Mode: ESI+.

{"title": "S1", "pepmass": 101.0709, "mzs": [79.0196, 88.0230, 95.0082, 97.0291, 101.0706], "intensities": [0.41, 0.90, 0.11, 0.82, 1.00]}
C4H9N2O+; most likely C4H8N2O as [M+H]+. No structure assigned. Some main peaks are unassigned, so the spectrum may be mixed. RT 391 s.

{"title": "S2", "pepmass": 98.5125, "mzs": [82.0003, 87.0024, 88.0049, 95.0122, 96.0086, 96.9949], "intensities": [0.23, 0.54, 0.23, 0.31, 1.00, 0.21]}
No formula scored well. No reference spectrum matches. RT 380 s.

{"title": "S3", "pepmass": 806.5683, "mzs": [146.9824, 184.0733, 184.1088, 185.0760, 252.7901, 269.0066, 332.7000, 333.9052, 353.2779, 396.7046, 604.3381, 621.4850, 622.4893, 745.4766, 746.4695, 746.4974, 804.5430, 806.5710], "intensities": [0.11, 1.00, 0.02, 0.03, 0.03, 0.03, 0.03, 0.02, 0.02, 0.03, 0.02, 0.09, 0.03, 0.05, 0.03, 0.03, 0.18, 0.21], "annotation": ["", "C5H15NO4P+", "", "", "", "", "", "", "", "", "", "", "", "", "", "", "", "C46H81NO8P+ (precursor)"]}
C46H81NO8P+; most likely C46H80NO8P as [M+H]+. No structure assigned. Likely class: Glycerophospholipids. A better scan would help confirm this. Confidence 0.82. RT 404 s.

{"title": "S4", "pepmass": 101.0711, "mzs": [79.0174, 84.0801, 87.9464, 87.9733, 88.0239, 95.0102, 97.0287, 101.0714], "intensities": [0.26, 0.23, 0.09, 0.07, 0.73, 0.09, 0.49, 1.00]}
C4H9N2O+; most likely C4H8N2O as [M+H]+. No structure assigned. Some main peaks are unassigned, so the spectrum may be mixed. RT 375 s.

{"title": "S5", "pepmass": 806.5677, "mzs": [86.0958, 125.0025, 146.9828, 184.0734, 185.0744, 214.9941, 337.1414, 361.1964, 506.8788, 600.5136, 621.4283, 621.4813, 623.3928, 645.2191, 670.0734, 745.4793, 804.5524, 806.5635], "intensities": [0.04, 0.03, 0.08, 1.00, 0.07, 0.04, 0.03, 0.03, 0.03, 0.03, 0.04, 0.05, 0.03, 0.03, 0.03, 0.06, 0.19, 0.47], "annotation": ["C5H12N+", "", "C4H4O4P+", "C5H15NO4P+", "", "C4H8O8P+", "", "", "", "", "", "C34H70O7P+", "", "", "", "", "", "C46H81NO8P+ (precursor)"]}
C46H81NO8P+; most likely C46H80NO8P as [M+H]+. No structure assigned. Likely class: Glycerophospholipids. Confidence 0.90. RT 394 s.

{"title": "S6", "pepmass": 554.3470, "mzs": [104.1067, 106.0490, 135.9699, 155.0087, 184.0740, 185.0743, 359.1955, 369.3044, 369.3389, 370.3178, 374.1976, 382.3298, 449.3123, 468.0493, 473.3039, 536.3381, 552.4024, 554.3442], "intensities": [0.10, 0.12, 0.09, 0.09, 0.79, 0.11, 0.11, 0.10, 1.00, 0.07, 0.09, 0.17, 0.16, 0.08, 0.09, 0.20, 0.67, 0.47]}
Tentative composition C26H53NO9P+. RT 408 s.

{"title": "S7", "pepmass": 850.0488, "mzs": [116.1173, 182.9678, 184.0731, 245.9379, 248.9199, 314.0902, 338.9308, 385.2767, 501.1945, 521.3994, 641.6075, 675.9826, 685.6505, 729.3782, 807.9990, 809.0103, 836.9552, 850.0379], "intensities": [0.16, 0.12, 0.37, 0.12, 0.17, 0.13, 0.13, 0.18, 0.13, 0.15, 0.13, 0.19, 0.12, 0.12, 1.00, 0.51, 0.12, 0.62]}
Neutral losses: C3H6 to 807.9990. Low-mass fragments fit 116.1173 C5H14N3+. No formula scored well. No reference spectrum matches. RT 378 s.

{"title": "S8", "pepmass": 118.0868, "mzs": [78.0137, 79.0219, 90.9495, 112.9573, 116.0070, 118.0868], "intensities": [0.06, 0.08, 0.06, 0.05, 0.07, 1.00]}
Tentative composition C5H12NO2+. RT 370 s.

{"title": "S9", "pepmass": 157.0356, "mzs": [79.0209, 80.0229, 107.0019, 107.9989, 116.0070, 125.0109, 146.0098], "intensities": [1.00, 0.02, 0.05, 0.05, 0.14, 0.05, 0.17], "annotation": ["C2H7OS+ (loss of C2H6OS)", "", "", "", "", "", ""]}
Tentative composition C4H13O2S2+. Confidence 0.89. RT 360 s.

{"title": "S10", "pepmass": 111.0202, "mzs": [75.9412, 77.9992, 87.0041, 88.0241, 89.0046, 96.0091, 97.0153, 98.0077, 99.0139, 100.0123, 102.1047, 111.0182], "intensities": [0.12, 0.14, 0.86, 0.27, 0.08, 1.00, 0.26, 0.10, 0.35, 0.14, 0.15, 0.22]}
Tentative composition C2H8O3P+. A better scan would help confirm this. Some main peaks are unassigned, so the spectrum may be mixed. RT 402 s.

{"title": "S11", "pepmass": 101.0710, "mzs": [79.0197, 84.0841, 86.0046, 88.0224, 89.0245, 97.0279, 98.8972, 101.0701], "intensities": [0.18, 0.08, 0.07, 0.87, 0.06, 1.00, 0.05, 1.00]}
C4H9N2O+; most likely C4H8N2O as [M+H]+. No structure assigned. Some main peaks are unassigned, so the spectrum may be mixed. RT 399 s.

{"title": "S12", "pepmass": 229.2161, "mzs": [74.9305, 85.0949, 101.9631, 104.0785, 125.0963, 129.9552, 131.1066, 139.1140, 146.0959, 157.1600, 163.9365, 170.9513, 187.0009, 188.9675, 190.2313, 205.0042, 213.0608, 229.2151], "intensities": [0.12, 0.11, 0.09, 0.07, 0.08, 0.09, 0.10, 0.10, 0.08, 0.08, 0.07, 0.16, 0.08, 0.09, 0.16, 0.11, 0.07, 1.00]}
The ion is C14H29O2+. A better scan would help confirm this. RT 382 s.

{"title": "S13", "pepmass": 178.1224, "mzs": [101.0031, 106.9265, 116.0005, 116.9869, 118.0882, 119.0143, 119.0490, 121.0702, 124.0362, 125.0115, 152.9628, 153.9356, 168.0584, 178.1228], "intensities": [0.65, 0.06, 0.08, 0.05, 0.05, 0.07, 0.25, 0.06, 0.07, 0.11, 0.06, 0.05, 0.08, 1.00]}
The ion is C11H16NO+. A better scan would help confirm this. RT 385 s.

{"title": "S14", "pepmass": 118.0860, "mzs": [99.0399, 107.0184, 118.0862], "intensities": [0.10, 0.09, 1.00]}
Tentative composition C5H12NO2+. A better scan would help confirm this. RT 406 s.

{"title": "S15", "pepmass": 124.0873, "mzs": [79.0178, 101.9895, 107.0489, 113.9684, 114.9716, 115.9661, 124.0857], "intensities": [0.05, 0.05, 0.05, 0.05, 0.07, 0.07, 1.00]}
Tentative composition C6H10N3+. A better scan would help confirm this. RT 375 s.

{"title": "S16", "pepmass": 806.5677, "mzs": [109.0969, 124.9999, 146.9813, 157.1013, 184.0740, 185.0753, 186.0806, 230.1586, 268.0019, 331.0484, 496.7635, 503.5828, 599.5002, 621.4832, 622.4880, 804.4811, 804.5573, 806.5614], "intensities": [0.03, 0.04, 0.03, 0.05, 1.00, 0.03, 0.05, 0.02, 0.02, 0.02, 0.02, 0.02, 0.03, 0.03, 0.02, 0.03, 0.17, 0.23], "annotation": ["", "C2H6O4P+", "", "C12H13+", "", "", "", "", "", "", "", "", "", "", "", "", "", ""]}
C46H81NO8P+; most likely C46H80NO8P as [M+H]+. No structure assigned. Confidence 0.83. RT 402 s.

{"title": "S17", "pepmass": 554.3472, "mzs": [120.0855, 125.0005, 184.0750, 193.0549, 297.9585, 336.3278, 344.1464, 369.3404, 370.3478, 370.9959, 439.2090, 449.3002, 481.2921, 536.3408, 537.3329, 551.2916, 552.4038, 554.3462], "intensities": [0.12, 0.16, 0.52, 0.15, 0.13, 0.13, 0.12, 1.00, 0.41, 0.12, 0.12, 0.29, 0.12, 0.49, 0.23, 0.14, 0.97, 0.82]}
The ion is C26H53NO9P+. A better scan would help confirm this. RT 407 s.

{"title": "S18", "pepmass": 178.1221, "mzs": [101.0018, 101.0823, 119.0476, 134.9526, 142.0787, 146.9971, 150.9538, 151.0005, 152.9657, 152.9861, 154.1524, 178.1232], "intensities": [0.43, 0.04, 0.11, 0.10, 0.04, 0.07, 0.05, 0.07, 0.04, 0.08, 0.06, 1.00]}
The ion is C11H16NO+. A better scan would help confirm this. RT 384 s.

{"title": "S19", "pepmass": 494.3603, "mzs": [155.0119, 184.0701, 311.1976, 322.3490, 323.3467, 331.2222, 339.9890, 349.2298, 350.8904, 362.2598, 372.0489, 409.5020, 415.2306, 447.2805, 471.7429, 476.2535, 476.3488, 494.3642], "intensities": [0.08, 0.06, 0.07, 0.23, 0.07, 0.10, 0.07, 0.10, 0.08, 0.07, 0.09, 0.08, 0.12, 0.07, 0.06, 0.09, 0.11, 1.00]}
Neutral losses: H2O to 476.3488. No formula scored well. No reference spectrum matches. RT 407 s.

{"title": "S20", "pepmass": 806.5728, "mzs": [125.0059, 146.9846, 181.1002, 183.7788, 184.0069, 184.0386, 184.0734, 185.0761, 186.0786, 301.1637, 441.3735, 526.3398, 621.4880, 745.4809, 746.5071, 750.8397, 804.5461, 806.5769], "intensities": [0.03, 0.06, 0.03, 0.03, 0.02, 0.03, 1.00, 0.07, 0.05, 0.03, 0.02, 0.03, 0.09, 0.04, 0.03, 0.03, 0.12, 0.24], "annotation": ["", "C4H4O4P+", "", "", "", "", "C5H15NO4P+", "", "", "", "", "", "", "", "", "", "", "C46H81NO8P+ (precursor)"]}
Probably PC 38:6, C46H80NO8P, as [M+H]+. A better scan would help confirm this. Confidence 0.79. RT 386 s.

{"title": "S21", "pepmass": 806.5663, "mzs": [86.0942, 124.9984, 184.0482, 184.0731, 185.0783, 315.1506, 476.1141, 490.9637, 621.4882, 622.4901, 631.0328, 678.9545, 745.4852, 746.4673, 747.4899, 804.4116, 804.5560, 806.5622], "intensities": [0.02, 0.07, 0.04, 1.00, 0.06, 0.02, 0.02, 0.02, 0.07, 0.02, 0.03, 0.02, 0.06, 0.02, 0.03, 0.02, 0.14, 0.28], "annotation": ["", "C2H6O4P+", "", "C5H15NO4P+", "", "", "", "", "", "", "", "", "", "", "", "", "", ""]}
Probably PC 38:6, C46H80NO8P, as [M+H]+. Confidence 0.75. RT 397 s.

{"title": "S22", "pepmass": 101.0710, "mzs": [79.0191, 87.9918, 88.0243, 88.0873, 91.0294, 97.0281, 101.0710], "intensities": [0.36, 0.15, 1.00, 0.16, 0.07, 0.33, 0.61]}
C4H9N2O+; most likely C4H8N2O as [M+H]+. No structure assigned. Some main peaks are unassigned, so the spectrum may be mixed. RT 384 s.

{"title": "S23", "pepmass": 578.4194, "mzs": [97.1030, 184.0727, 207.9984, 289.1324, 310.0884, 343.1953, 361.2160, 393.3346, 395.3481, 410.7610, 471.3021, 478.3289, 485.4607, 560.4124, 575.3352, 575.3729, 576.3234, 578.4182], "intensities": [0.06, 0.67, 0.12, 0.07, 0.06, 0.08, 0.08, 0.07, 0.12, 0.16, 0.06, 0.14, 0.06, 0.07, 0.06, 0.08, 0.09, 1.00], "annotation": ["", "C5H15NO4P+", "", "", "", "", "", "C25H45O3+", "", "", "", "C24H49NO6P+", "", "", "", "", "", "C30H61NO7P+ (precursor)"]}
A weak lead: LPC 22:1, C30H60NO7P, [M+H]+. A better scan would help confirm this. Confidence 0.69. RT 407 s.

{"title": "S24", "pepmass": 157.0356, "mzs": [79.0214, 97.9919, 116.0065, 137.0300, 142.0787, 146.0114, 157.0320], "intensities": [1.00, 0.03, 0.10, 0.04, 0.05, 0.06, 0.03], "annotation": ["C2H7OS+ (loss of C2H6OS)", "", "", "", "", "", ""]}
Tentative composition C4H13O2S2+. Confidence 0.89. RT 364 s.

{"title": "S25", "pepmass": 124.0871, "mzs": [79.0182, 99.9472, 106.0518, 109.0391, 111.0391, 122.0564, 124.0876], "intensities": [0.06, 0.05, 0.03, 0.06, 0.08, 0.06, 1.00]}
Tentative composition C6H10N3+. RT 376 s.

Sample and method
Species: Mus musculus
Acquired on: maXis
Dataset: CalTech murine model autism study
